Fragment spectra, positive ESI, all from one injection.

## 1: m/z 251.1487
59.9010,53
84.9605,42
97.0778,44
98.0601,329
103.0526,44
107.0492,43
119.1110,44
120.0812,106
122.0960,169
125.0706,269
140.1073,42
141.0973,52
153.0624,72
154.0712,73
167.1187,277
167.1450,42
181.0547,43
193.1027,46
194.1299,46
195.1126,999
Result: Best ion formula, uncertain: C12H19N4O2+. Confidence 0.51. RT = 59 s.
Peak formulas, by exact mass: 98.0601 C5H8NO+ (C7H11N3O lost); 103.0526 C8H7+ (C4H12N4O2 lost); 107.0492 C7H7O+ (C5H12N4O lost); 120.0812 C8H10N+ (C4H9N3O2 lost); 122.0960 C8H12N+ (C4H7N3O2 lost); 125.0706 C6H9N2O+ (C6H10N2O lost); 140.1073 C8H14NO+ (C4H5N3O lost); 167.1187 C9H15N2O+ (C3H4N2O lost); 195.1126 C10H15N2O2+ (C2H4N2 lost)

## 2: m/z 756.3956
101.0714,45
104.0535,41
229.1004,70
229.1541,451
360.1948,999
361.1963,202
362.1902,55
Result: Unknown. RT = 198 s

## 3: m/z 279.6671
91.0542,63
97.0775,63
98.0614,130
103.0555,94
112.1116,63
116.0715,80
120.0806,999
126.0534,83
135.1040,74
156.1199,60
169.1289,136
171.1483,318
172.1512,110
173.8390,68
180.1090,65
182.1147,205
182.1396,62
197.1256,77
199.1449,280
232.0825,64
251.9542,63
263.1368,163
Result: No annotation. RT = 228 s

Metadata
Source: Pseudomonas aeruginosa
MS platform: maXis
Preparation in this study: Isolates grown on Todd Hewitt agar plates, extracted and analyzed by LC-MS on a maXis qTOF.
Run details: medium: Todd Hewitt agar; material: clinical isolate from cystic fibrosis patient
Dataset: CF Strains Todd Hewitt Agar
Repository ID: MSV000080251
